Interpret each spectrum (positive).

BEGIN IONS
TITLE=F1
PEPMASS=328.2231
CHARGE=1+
70.0655 999 C4H8N+
136.0760 879 C8H10NO+
215.1395 449 C10H19N2O3+
86.0966 441 C5H12N+
72.0812 291 C4H10N+
169.1336 264 C9H17N2O+
229.1547 183 C11H21N2O3+ (C5H9NO lost)
110.0716 132 C5H8N3+
197.1295 119 C10H17N2O2+
84.0811 118 C5H10N+
328.2236 112 precursor
183.1492 112 C10H19N2O+
120.0810 107 C8H10N+
211.1446 72 C11H19N2O2+
129.1025 67 C6H13N2O+
119.0493 66 C8H7O+
84.0448 64 C4H6NO+
248.0233 57
266.0343 56
166.0867 56 C9H12NO2+
156.0772 50 C6H10N3O2+
299.2194 49
END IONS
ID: [M+H]+ of C16H29N3O4; a weak lead is Ile-Pro-Val, CCC(C)C(N)C(=O)N1CCCC1C(=O)NC(C(=O)O)C(C)C or something close to it. It comes off at 142 s.

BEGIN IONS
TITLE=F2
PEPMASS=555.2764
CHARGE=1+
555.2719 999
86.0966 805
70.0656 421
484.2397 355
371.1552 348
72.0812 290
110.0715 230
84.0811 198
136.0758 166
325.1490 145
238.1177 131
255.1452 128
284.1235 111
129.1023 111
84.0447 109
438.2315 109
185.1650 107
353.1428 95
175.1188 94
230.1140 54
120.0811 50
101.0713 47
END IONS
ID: Small ions: 136.0758 C8H10NO+, 129.1023 C6H13N2O+, 120.0811 C8H10N+, 110.0715 C5H8N3+, 101.0713 C4H9N2O+, 86.0966 C5H12N+, 84.0811 C5H10N+, 84.0447 C4H6NO+, 72.0812 C4H10N+, 70.0656 C4H8N+. Often a marker: 136.0758 (tyrosine immonium), 110.0715 (histidine immonium), 86.0966 (leucine or isoleucine immonium); isomers are possible. It comes off at 142 s.

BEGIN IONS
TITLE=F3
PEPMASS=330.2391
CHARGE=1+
86.0966 999 C5H12N+
72.0811 521 C4H10N+
185.1650 497 C10H21N2O+
84.0810 261 C5H10N+
136.0759 243 C8H10NO+
70.0655 217 C4H8N+
213.1600 172 C11H21N2O2+
129.1024 118 C6H13N2O+
110.0715 110 C5H8N3+
120.0811 104 C8H10N+
84.0445 86 C4H6NO+
170.0601 83 C11H8NO+
102.0553 73 C4H8NO2+
137.0796 71
147.1130 56 C6H15N2O2+
130.0862 35
186.1679 35
231.1709 33
END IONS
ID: C16H32N3O4+; most likely C16H31N3O4 as [M+H]+. No structure assigned. It comes off at 145 s.
Chance of each structure for C16H31N3O4 [M+H]+: Leu-Val-Val, CC(C)CC(N)C(=O)NC(C(=O)NC(C(=O)O)C(C)C)C(C)C (11%); Ile-Val-Val, CCC(C)C(N)C(=O)NC(C(=O)NC(C(=O)O)C(C)C)C(C)C (5%); Val-Ile-Val, CCC(C)C(NC(=O)C(N)C(C)C)C(=O)NC(C(=O)O)C(C)C (5%); Val-Leu-Val, CC(C)CC(NC(=O)C(N)C(C)C)C(=O)NC(C(=O)O)C(C)C (3%); something else (76%)

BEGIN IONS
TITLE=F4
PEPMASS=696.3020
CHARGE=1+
70.0655 999 C4H8N+
169.0975 906 C8H13N2O2+
141.1022 494 C7H13N2O+
86.0968 456 C5H12N+
104.0533 363 C4H10NS+
481.2143 311
313.1209 262
216.0985 104 C8H14N3O4+
300.1381 100
188.1038 99 C7H14N3O3+
110.0715 95 C5H8N3+
129.1023 80 C6H13N2O+
74.0605 79 C3H8NO+
84.0809 76 C5H10N+
198.0870 70 C8H12N3O3+
435.8390 63
159.0770 59 C6H11N2O3+
72.0811 56 C4H10N+
347.9902 56
72.0257 52
115.0863 51 C5H11N2O+
102.0545 51 C4H8NO2+
END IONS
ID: C30H46N7O10S+; most likely C30H45N7O10S as [M+H]+. No structure assigned. It comes off at 148 s.

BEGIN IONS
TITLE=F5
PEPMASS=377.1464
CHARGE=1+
243.0881 999 C12H11N4O2+ from *n1c2nc(=O)[nH]c(=O)c-2nc2cc(C)c(C)cc21
377.1460 856 precursor
86.0967 540 C5H12N+
70.0655 350 C4H8N+
84.0810 260 C5H10N+
120.0810 227 C8H10N+
129.1026 221 C6H13N2O+
110.0715 203 C5H8N3+
72.0812 197 C4H10N+
60.0449 150 C2H6NO+
69.0340 139 C4H5O+
136.0755 127 C8H10NO+
84.0447 122 C4H6NO+
126.0551 96 C6H8NO2+
130.0866 89 C6H12NO2+
99.0440 88 C5H7O2+
172.0868 82 C10H10N3+
56.0499 79 C3H6N+
57.0339 78 C3H5O+
102.0550 68 C4H8NO2+
147.1130 66 C6H15N2O2+
104.0528 64
END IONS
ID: Likely Riboflavin, Cc1cc2nc3c(=O)[nH]c(=O)nc-3n(CC(O)C(O)C(O)CO)c2cc1C (C17H20N4O6, [M+H]+). Likely class: Pteridines and derivatives. It comes off at 148 s.
Chance of each structure for C17H20N4O6 [M+H]+: Riboflavin, Cc1cc2nc3c(=O)[nH]c(=O)nc-3n(CC(O)C(O)C(O)CO)c2cc1C (86%); something else (14%)

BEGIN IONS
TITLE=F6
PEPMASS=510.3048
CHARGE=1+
110.0715 999 C5H8N3+
251.1505 660 C12H19N4O2+
223.1559 550 C11H19N4O+
86.0966 477 C5H12N+
70.0655 301 C4H8N+
178.1341 233 C10H16N3+
510.3047 187 precursor
242.1505 166 C11H20N3O3+
361.2000 164
72.0812 156 C4H10N+
136.0759 152 C8H10NO+
84.0810 106 C5H10N+
129.1025 87 C6H13N2O+
138.0666 85 C6H8N3O+
120.0809 83 C8H10N+
84.0447 64 C4H6NO+
243.1346 63
206.1296 60 C11H16N3O+
156.0769 58 C6H10N3O2+
252.1538 53
74.0604 52 C3H8NO+
102.0553 52 C4H8NO2+
END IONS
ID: C23H40N7O6+; most likely C23H39N7O6 as [M+H]+. No structure assigned. It comes off at 149 s.

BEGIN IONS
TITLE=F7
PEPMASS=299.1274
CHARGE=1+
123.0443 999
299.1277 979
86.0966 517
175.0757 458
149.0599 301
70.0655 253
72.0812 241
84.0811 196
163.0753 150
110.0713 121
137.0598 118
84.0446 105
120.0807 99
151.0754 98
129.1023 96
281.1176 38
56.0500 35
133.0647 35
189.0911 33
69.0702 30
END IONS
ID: Ranked ion formulas (unconfirmed): C13H20ClN4O2+ (100% of fragment height). Small ions: 129.1023 C6H13N2O+, 123.0443 C7H7O2+, 120.0807 C8H10N+, 110.0713 C5H8N3+, 86.0966 C5H12N+, 84.0811 C5H10N+, 84.0446 C4H6NO+, 72.0812 C4H10N+, 70.0655 C4H8N+. Often a marker: 86.0966 (leucine or isoleucine immonium), 84.0811 (lysine or pipecolate immonium), 70.0655 (proline immonium); isomers are possible. It comes off at 149 s.

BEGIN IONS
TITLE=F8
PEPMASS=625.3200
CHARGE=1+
207.1135 999 C11H15N2O2+
201.1237 798 C9H17N2O3+
72.0812 770 C4H10N+
86.0967 656 C5H12N+
235.1086 580 C12H15N2O3+
70.0656 497 C4H8N+
120.0810 475 C8H10N+
229.1188 295 C10H17N2O4+
74.0605 251 C3H8NO+
203.1035 231
217.0824 227 C8H13N2O5+
84.0445 223 C4H6NO+
110.0714 220 C5H8N3+
182.0813 209 C9H12NO3+
143.0821 207 C6H11N2O2+
84.0811 206 C5H10N+
136.0761 197 C8H10NO+
115.0868 195 C5H11N2O+
191.1034 174
129.1022 111 C6H13N2O+
185.0925 106 C8H13N2O3+
130.0868 105 C6H12NO2+
END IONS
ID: C28H45N6O10+; most likely C28H44N6O10 as [M+H]+. No structure assigned. It comes off at 150 s.
Chance of each structure for C28H44N6O10 [M+H]+: CC(NC(=O)C(NC(=O)C(NC(=O)C(NC(=O)C(Cc1ccccc1)NC(=O)C(N)CO)C(C)C)C(C)O)C(C)O)C(=O)O (in silico) (19%); something else (81%)

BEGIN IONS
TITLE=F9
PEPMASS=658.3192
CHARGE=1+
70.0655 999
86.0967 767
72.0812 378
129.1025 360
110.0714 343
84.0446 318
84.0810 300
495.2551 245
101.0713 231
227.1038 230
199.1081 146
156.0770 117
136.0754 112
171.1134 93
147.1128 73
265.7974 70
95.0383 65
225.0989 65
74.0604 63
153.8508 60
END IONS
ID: Small ions: 171.1134 C8H15N2O2+, 156.0770 C6H10N3O2+, 147.1128 C6H15N2O2+, 129.1025 C6H13N2O+, 110.0714 C5H8N3+, 101.0713 C4H9N2O+, 86.0967 C5H12N+, 84.0810 C5H10N+, 84.0446 C4H6NO+, 74.0604 C3H8NO+, 72.0812 C4H10N+, 70.0655 C4H8N+. Often a marker: 110.0714 (histidine immonium), 86.0967 (leucine or isoleucine immonium), 84.0810 (lysine or pipecolate immonium); isomers are possible. It comes off at 151 s.

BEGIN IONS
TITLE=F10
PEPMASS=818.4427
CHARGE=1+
70.0655 999 C4H8N+
169.1337 458 C9H17N2O+
129.1022 348 C6H13N2O+
72.0812 245 C4H10N+
84.0810 240 C5H10N+
197.1288 223 C10H17N2O2+
311.1719 177
147.1132 93 C6H15N2O2+
234.1237 91 C12H16N3O2+
604.3461 83
120.0812 72 C8H10N+
86.0967 71 C5H12N+
174.0583 65
102.0550 64 C4H8NO2+
84.0445 63 C4H6NO+
303.1031 55
130.0862 54 C6H12NO2+
459.8996 50
312.1534 49 C10H18N9O3+
446.2017 48
582.6461 46
487.8970 46
END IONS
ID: [M+H]+ of C38H59N9O11; a weak lead is CC(C)C(N)C(=O)NC(CC(=O)O)C(=O)N1CCCC1C(=O)NC(C(=O)NC(CC(N)=O)C(=O)NC(Cc1ccccc1)C(=O)NC(CCCCN)C(=O)O)C(C)C or something close to it. It comes off at 153 s.
Chance of each structure for C38H59N9O11 [M+H]+: CC(C)C(N)C(=O)NC(CC(=O)O)C(=O)N1CCCC1C(=O)NC(C(=O)NC(CC(N)=O)C(=O)NC(Cc1ccccc1)C(=O)NC(CCCCN)C(=O)O)C(C)C (60%); something else (40%)

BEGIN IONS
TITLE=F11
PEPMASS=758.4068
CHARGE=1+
86.0967 999 C5H12N+
243.1344 460 C11H19N2O4+
215.1399 236 C10H19N2O3+
70.0654 218 C4H8N+
136.0758 123 C8H10NO+
243.1100 117
87.0555 100 C3H7N2O+
172.0718 90 C6H10N3O3+
129.1028 87 C6H13N2O+
686.6378 78
185.1300 71
718.9641 68
110.0716 67 C5H8N3+
682.2046 67
315.7496 65
223.1096 63
715.1925 62
339.8400 62
117.0032 57
END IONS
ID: C32H56N9O12+; most likely C32H55N9O12 as [M+H]+. No structure assigned. A better scan would help confirm this. It comes off at 157 s.

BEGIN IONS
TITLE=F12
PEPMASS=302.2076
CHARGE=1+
143.1182 999 C7H15N2O+
86.0967 710 C5H12N+
171.1131 165 C8H15N2O2+
75.0557 148 C2H7N2O+
132.1021 123 C6H14NO2+
120.0811 75 C8H10N+
70.0656 63 C4H8N+
129.1026 42 C6H13N2O+
84.0810 37
69.0704 36
144.1218 30
END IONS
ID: [M+H]+ of C14H27N3O4; a weak lead is Gly-Leu-Ile, CCC(C)C(NC(=O)C(CC(C)C)NC(=O)CN)C(=O)O or something close to it. It comes off at 158 s.
Chance of each structure for C14H27N3O4 [M+H]+: Gly-Ile-Ile, CCC(C)C(NC(=O)C(NC(=O)CN)C(C)CC)C(=O)O (17%); Gly-Leu-Ile, CCC(C)C(NC(=O)C(CC(C)C)NC(=O)CN)C(=O)O (5%); Gly-Ile-Leu, CCC(C)C(NC(=O)CN)C(=O)NC(CC(C)C)C(=O)O (4%); something else (74%)

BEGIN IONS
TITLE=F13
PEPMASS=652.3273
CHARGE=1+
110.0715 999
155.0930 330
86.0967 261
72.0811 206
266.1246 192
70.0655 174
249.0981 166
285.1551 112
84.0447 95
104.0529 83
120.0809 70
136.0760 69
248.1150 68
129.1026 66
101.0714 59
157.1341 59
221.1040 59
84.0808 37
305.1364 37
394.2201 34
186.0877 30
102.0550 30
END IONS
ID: Small ions: 157.1341 C8H17N2O+, 155.0930 C6H11N4O+, 136.0760 C8H10NO+, 129.1026 C6H13N2O+, 120.0809 C8H10N+, 110.0715 C5H8N3+, 101.0714 C4H9N2O+, 86.0967 C5H12N+, 84.0447 C4H6NO+, 72.0811 C4H10N+, 70.0655 C4H8N+. Often a marker: 110.0715 (histidine immonium), 86.0967 (leucine or isoleucine immonium), 70.0655 (proline immonium); isomers are possible. It comes off at 159 s.

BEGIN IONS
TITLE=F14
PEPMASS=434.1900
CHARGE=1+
104.1072 999 C5H14NO+
86.0966 721 C5H12N+
375.1186 662 C14H25NaO8P+ (C3H9N lost)
70.0656 410 C4H8N+
120.0810 308 C8H10N+
72.0811 298 C4H10N+
110.0714 275
146.9821 204 C2H5NaO4P+
84.0810 188 C5H10N+
129.1025 147
251.1263 138 C12H20NaO4+
235.1072 123 C8H21NaO4P+
84.0446 107 C4H6NO+
130.0869 69 C6H12NO2+
136.0759 68 C8H10NO+
74.0604 64 C3H8NO+
88.0394 57 C3H6NO2+
434.1930 57 precursor
130.0652 51 C9H8N+
102.0551 51 C4H8NO2+
141.1027 48
56.0500 31
END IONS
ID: A weak lead: LPC 9:1;O, C17H34NO8P, [M+Na]+. It comes off at 159 s.

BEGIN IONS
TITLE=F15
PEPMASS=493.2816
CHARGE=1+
86.0966 999 C5H12N+
70.0655 784 C4H8N+
72.0811 413 C4H10N+
110.0715 318 C5H8N3+
120.0812 242 C8H10N+
136.0762 212 C8H10NO+
129.1026 189 C6H13N2O+
84.0809 187 C5H10N+
267.1084 165 C11H15N4O4+
84.0446 151 C4H6NO+
249.0985 151 C11H13N4O3+
493.2867 149 precursor
380.1942 134
101.0711 115 C4H9N2O+
102.0551 91 C4H8NO2+
60.0450 68 C2H6NO+
56.0500 46 C3H6N+
74.0605 38
130.0862 37
265.0869 37
104.0535 36
141.1026 35
END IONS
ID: C28H37N4O4+; most likely C28H36N4O4 as [M+H]+. No structure assigned. A better scan would help confirm this. It comes off at 160 s.
Chance of each structure for C28H36N4O4 [M+H]+: O=C1C2c3cc(ccc3OC2c2ccc(O)cc2)C2CC(O)=NCCCN1CCCCNCCCN2 (27%); O=C1CC2NCCCCNCCCN(CCCN1)C(=O)C1c3cc2ccc3OC1c1ccc(O)cc1 (6%); O=C1CC2NCCCNCCCCN(CCCN1)C(=O)C=Cc1ccc(O)c(c1)Oc1ccc2cc1 (6%); O=C1CC2NCCCNCCCCN(CCCN1)C(=O)C1c3c(cccc32)OC1c1ccc(O)cc1 (5%); something else (56%)

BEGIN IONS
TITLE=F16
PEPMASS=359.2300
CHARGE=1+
86.0967 999 C5H12N+
200.1394 478 C9H18N3O2+
70.0655 213 C4H8N+
183.1133 175 C9H15N2O2+
72.0811 175 C4H10N+
228.1342 132 C10H18N3O3+
175.1192 128 C6H15N4O2+
157.1335 123 C8H17N2O+
120.0808 93 C8H10N+
129.1019 88 C6H13N2O+
155.1184 84 C8H15N2O+
201.1241 80 C9H17N2O3+
84.0811 74 C5H10N+
110.0712 73 C5H8N3+
141.1024 59 C7H13N2O+
87.0554 55 C3H7N2O+
136.0760 54 C8H10NO+
84.0449 52 C4H6NO+
166.0867 49 C9H12NO2+
132.1020 45 C6H14NO2+
88.0395 42 C3H6NO2+
130.0862 42 C6H12NO2+
END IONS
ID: [M+H]+ of C16H30N4O5; a weak lead is Leu-Asn-Ile, CCC(C)C(NC(=O)C(CC(N)=O)NC(=O)C(N)CC(C)C)C(=O)O or something close to it. It comes off at 163 s.
Chance of each structure for C16H30N4O5 [M+H]+: Leu-Asn-Ile, CCC(C)C(NC(=O)C(CC(N)=O)NC(=O)C(N)CC(C)C)C(=O)O (16%); Ile-Asn-Ile, CCC(C)C(N)C(=O)NC(CC(N)=O)C(=O)NC(C(=O)O)C(C)CC (12%); Ile-Asn-Leu, CCC(C)C(N)C(=O)NC(CC(N)=O)C(=O)NC(CC(C)C)C(=O)O (7%); Leu-Asn-Leu, CC(C)CC(N)C(=O)NC(CC(N)=O)C(=O)NC(CC(C)C)C(=O)O (6%); something else (59%)

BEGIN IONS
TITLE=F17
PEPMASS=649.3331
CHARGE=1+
72.0811 999 C4H10N+
70.0655 802 C4H8N+
86.0966 660 C5H12N+
120.0810 581 C8H10N+
101.0714 299 C4H9N2O+
129.1021 245 C6H13N2O+
84.0446 240 C4H6NO+
157.0975 225 C7H13N2O2+
84.0811 179 C5H10N+
110.0715 168 C5H8N3+
172.0719 167 C6H10N3O3+
319.1426 95 C16H15N8+
136.0761 85 C8H10NO+
226.1187 84 C10H16N3O3+
114.0553 83 C5H8NO2+
159.0918 78 C10H11N2+
173.1288 76 C8H17N2O2+
102.0553 72 C4H8NO2+
271.1411 72
223.1076 68 C11H15N2O3+
87.0552 65 C3H7N2O+
74.0604 62 C3H8NO+
END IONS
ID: C29H45N8O9+; most likely C29H44N8O9 as [M+H]+. No structure assigned. It comes off at 164 s.

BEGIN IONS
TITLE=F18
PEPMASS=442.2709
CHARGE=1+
86.0967 999 C5H12N+
206.1180 974 C12H16NO2+
72.0812 845 C4H10N+
70.0655 690 C4H8N+
442.2717 480 precursor
84.0810 460 C5H10N+
129.1022 236 C6H13N2O+
110.0713 197 C5H8N3+
84.0447 191 C4H6NO+
120.0810 191 C8H10N+
205.1338 190 C12H17N2O+
107.0493 173 C7H7O+
74.0604 160 C3H8NO+
136.0762 143 C8H10NO+
147.1131 85 C6H15N2O2+
130.0867 84 C6H12NO2+
102.0553 81 C4H8NO2+
220.1346 80 C13H18NO2+
425.2433 78 C25H33N2O4+ (NH3 lost)
207.1211 76
213.0874 73 C9H13N2O4+
277.1912 72 C16H25N2O2+
END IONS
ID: C25H36N3O4+; most likely C25H35N3O4 as [M+H]+. No structure assigned. Likely class: Phenols. It comes off at 165 s.
Chance of each structure for C25H35N3O4 [M+H]+: NCCCCN(CCCNC(=O)CCc1ccc(O)cc1)C(=O)CCc1ccc(O)cc1 (in silico) (9%); O=C(CCc1ccc(O)cc1)NCCCCNCCCNC(=O)CCc1ccc(O)cc1 (in silico) (5%); something else (86%)

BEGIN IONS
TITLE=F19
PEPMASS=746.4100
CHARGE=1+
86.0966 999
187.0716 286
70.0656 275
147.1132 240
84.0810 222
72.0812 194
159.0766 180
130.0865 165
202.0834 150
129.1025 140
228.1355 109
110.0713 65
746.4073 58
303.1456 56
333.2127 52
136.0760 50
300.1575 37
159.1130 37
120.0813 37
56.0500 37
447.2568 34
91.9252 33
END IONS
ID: Small ions: 159.0766 C6H11N2O3+, 147.1132 C6H15N2O2+, 136.0760 C8H10NO+, 130.0865 C6H12NO2+, 129.1025 C6H13N2O+, 110.0713 C5H8N3+, 86.0966 C5H12N+, 84.0810 C5H10N+, 72.0812 C4H10N+, 70.0656 C4H8N+. Often a marker: 86.0966 (leucine or isoleucine immonium), 84.0810 (lysine or pipecolate immonium), 70.0656 (proline immonium); isomers are possible. It comes off at 165 s.

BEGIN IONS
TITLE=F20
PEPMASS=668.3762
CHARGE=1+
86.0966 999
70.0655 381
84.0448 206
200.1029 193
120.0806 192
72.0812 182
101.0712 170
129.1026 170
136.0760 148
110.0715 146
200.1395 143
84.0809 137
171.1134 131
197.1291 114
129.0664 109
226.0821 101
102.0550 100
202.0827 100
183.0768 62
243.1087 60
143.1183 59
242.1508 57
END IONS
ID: Small ions: 171.1134 C8H15N2O2+, 143.1183 C7H15N2O+, 136.0760 C8H10NO+, 129.1026 C6H13N2O+, 129.0664 C5H9N2O2+, 120.0806 C8H10N+, 110.0715 C5H8N3+, 102.0550 C4H8NO2+, 101.0712 C4H9N2O+, 86.0966 C5H12N+, 84.0809 C5H10N+, 84.0448 C4H6NO+, 72.0812 C4H10N+, 70.0655 C4H8N+. Often a marker: 120.0806 (phenylalanine immonium), 86.0966 (leucine or isoleucine immonium), 84.0448 (glutamate or glutamine fragment); isomers are possible. It comes off at 170 s.

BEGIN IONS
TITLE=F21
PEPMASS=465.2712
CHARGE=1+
86.0967 999 C5H12N+
120.0810 514 C8H10N+
70.0655 403 C4H8N+
72.0812 370 C4H10N+
110.0716 176 C5H8N3+
136.0761 149 C8H10NO+
219.1516 140
84.0810 132 C5H10N+
129.1023 112 C6H13N2O+
84.0447 100 C4H6NO+
247.1429 85
235.1079 72 C12H15N2O3+
157.1339 62 C8H17N2O+
199.1808 62 C11H23N2O+
56.0500 59 C3H6N+
102.0552 57 C4H8NO2+
104.0531 53
187.1446 49 C9H19N2O2+
74.0603 49 C3H8NO+
173.1290 48 C8H17N2O2+
147.1131 48 C6H15N2O2+
197.1295 47 C10H17N2O2+
END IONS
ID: Ion formula probably C23H37N4O6+. It comes off at 170 s.

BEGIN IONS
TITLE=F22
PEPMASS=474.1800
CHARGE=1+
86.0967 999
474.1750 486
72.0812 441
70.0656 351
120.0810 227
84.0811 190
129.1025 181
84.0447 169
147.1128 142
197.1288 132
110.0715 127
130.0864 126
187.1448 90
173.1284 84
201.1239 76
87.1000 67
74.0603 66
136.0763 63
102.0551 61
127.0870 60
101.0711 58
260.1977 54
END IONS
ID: Ion formula probably C17H32NO14+. This spectrum alone may not be enough to confirm it. It comes off at 174 s.

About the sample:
Species: Mus musculus
Instrument: Q Exactive
Study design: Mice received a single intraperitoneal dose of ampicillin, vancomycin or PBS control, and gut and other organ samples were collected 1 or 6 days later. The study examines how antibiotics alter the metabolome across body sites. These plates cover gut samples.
Sample metadata: extract: methanol-water (1:1); material: caecum; method: reverse phase C18, positive ESI, Q Exactive
Title: ABX 3D Mouse Plates 1-16
Keywords: 3DMouse
Repository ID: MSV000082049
